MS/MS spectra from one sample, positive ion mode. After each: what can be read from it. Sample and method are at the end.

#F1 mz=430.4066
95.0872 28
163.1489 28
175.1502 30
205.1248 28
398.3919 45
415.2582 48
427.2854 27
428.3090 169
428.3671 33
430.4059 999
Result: Tentative composition C29H52NO+. This scan alone may not settle the call. Retention 9.9 min.

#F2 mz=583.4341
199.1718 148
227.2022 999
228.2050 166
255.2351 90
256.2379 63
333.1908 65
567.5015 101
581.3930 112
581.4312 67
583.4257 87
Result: Tentative composition C32H64KO6+. This scan alone may not settle the call. Retention 8.7 min.

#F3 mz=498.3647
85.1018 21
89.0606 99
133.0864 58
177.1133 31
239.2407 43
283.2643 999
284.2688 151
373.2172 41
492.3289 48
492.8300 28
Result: Fragments with one fitting formula: 89.0606 C4H9O2+. Retention 7.3 min.

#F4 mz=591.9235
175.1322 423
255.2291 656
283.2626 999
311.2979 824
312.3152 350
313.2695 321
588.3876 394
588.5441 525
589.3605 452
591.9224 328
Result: Not annotated. Retention 9.5 min.

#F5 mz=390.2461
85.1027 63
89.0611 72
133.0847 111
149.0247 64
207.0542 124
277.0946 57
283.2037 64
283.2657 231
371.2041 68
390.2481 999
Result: Tentative composition C23H36NO2S+. This scan alone may not settle the call. Retention 7.4 min.

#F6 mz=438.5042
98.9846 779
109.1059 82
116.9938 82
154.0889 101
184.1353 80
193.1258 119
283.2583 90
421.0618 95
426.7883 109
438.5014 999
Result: Reads as inorganic or metal-containing ion. This scan alone may not settle the call. Retention 8.5 min.

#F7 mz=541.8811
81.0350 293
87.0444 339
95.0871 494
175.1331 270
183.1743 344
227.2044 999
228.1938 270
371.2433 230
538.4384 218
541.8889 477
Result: Fragments with one fitting formula: 87.0444 C4H7O2+. Retention 8.7 min.

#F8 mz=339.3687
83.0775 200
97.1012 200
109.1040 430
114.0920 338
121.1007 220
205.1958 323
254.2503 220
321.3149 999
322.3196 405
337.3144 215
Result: Fragments with one fitting formula: 121.1007 C9H13+, 114.0920 C6H12NO+, 97.1012 C7H13+. Retention 8.4 min.

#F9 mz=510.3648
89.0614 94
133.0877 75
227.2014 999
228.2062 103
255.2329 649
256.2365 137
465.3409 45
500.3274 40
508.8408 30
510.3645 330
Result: Tentative composition C25H52NO9+. Retention 6.8 min.
Annotated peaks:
227.2014: C14H27O2+
255.2329: C16H31O2+
465.3409: C24H49O8+ (loss of CH3NO)
510.3645: precursor
Possible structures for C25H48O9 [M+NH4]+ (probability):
CCCCCCCCCCCC(=O)OCCOCCOCCOCCOCCOCC(=O)OC: 0.42
CCCCCCCCCCCC(=O)OCCOCCOCCOCCOCCOCCC(=O)O: 0.12
something else: 0.46

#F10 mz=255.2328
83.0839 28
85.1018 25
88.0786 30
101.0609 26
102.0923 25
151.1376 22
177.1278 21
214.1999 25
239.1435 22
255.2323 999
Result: Tentative composition C16H31O2+. This scan alone may not settle the call. Retention 7.0 min.

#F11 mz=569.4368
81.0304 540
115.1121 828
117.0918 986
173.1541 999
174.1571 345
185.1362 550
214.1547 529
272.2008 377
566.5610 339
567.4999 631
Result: Fragments with one fitting formula: 173.1541 C10H21O2+, 117.0918 C6H13O2+, 115.1121 C7H15O+. Retention 8.5 min.

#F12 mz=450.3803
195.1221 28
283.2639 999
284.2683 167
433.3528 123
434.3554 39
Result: Composition C24H52NO6+; not identified further. Much of the strong signal is not assigned to this ion. Retention 7.6 min.

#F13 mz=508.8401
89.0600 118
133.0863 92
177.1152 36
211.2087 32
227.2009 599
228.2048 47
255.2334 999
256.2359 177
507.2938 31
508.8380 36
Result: Fragments with one fitting formula: 89.0600 C4H9O2+. Retention 6.7 min.

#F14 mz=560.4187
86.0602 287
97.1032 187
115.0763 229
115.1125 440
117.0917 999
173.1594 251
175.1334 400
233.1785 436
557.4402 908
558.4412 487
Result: Fragments with one fitting formula: 117.0917 C6H13O2+, 115.1125 C7H15O+, 86.0602 C4H8NO+. Retention 8.5 min.

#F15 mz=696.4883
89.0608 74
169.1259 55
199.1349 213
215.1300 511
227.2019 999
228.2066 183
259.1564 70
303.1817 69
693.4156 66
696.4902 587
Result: Tentative composition C35H70NO12+. Retention 7.0 min.

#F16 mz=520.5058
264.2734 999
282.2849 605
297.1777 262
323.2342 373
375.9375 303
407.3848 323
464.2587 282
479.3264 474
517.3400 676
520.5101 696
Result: Composition C34H66NO2+; not identified further. This scan alone may not settle the call. Much of the strong signal is not assigned to this ion. Retention 9.9 min.

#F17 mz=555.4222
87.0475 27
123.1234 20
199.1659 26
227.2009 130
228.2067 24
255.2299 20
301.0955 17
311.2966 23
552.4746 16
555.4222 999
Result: Composition C30H60NaO7+; not identified further. This scan alone may not settle the call. Retention 8.7 min.

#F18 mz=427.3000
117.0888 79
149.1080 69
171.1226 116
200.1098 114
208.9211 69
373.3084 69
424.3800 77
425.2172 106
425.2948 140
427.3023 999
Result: Tentative composition C22H44NaO6+. This scan alone may not settle the call. Retention 9.6 min.

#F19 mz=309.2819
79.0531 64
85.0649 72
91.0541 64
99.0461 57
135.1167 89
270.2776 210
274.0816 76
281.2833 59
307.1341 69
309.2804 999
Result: Fragments with one fitting formula: 91.0541 C7H7+, 85.0649 C5H9O+. Possible markers: 91.0541 (benzyl or tropylium). Retention 7.7 min.

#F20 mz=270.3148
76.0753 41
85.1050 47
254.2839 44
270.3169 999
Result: Composition C18H40N+; not identified further. Retention 7.8 min.

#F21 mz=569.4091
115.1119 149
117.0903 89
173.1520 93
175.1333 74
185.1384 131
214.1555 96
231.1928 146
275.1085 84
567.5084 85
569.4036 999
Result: Fragments with one fitting formula: 115.1119 C7H15O+. Retention 8.5 min.

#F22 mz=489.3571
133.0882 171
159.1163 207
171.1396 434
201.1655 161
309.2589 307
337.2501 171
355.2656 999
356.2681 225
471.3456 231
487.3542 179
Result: Composition C30H49O5+; not identified further. This scan alone may not settle the call. Retention 7.3 min.

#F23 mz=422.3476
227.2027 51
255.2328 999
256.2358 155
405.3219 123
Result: Composition C22H48NO6+; not identified further. Much of the strong signal is not assigned to this ion. Retention 7.0 min.

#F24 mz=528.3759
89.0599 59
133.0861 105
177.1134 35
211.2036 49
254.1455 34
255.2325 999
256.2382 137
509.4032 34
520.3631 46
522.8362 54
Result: Fragments with one fitting formula: 89.0599 C4H9O2+. Retention 6.7 min.

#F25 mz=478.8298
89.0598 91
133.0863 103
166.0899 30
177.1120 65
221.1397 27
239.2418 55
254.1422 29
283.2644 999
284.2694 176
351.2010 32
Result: Fragments with one fitting formula: 89.0598 C4H9O2+. Retention 7.4 min.

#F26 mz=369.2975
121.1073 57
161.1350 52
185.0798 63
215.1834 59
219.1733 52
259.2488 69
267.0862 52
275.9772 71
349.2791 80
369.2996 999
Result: Tentative composition C22H41O4+. This scan alone may not settle the call. Retention 7.2 min.

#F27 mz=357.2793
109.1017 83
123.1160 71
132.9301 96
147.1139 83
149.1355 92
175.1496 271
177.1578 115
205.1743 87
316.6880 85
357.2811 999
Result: Fragments with one fitting formula: 123.1160 C9H15+, 109.1017 C8H13+. Retention 7.6 min.

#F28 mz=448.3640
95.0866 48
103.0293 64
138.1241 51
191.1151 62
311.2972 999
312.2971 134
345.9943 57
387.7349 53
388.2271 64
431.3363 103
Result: Tentative composition C24H50NO6+. This scan alone may not settle the call. Retention 8.0 min.

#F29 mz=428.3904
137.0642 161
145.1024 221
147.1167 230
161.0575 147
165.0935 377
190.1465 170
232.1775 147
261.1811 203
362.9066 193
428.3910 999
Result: Tentative composition C29H50NO+. This scan alone may not settle the call. Retention 9.4 min.

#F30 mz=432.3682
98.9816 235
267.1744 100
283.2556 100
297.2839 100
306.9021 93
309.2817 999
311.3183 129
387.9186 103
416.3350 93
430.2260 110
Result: Tentative composition C24H50NO5+. This scan alone may not settle the call. Much of the strong signal is not assigned to this ion. Retention 7.8 min.

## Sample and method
Sample origin: Homo sapiens
MS platform: maXis
Study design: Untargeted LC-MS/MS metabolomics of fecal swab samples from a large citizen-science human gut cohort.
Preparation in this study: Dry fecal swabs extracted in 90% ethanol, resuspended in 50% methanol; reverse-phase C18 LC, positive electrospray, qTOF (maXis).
Sample metadata: clinical group: healthy; extract: 90% ethanol, resuspended in 50% methanol; material: feces
Study: AmericanGut3K dataset
MassIVE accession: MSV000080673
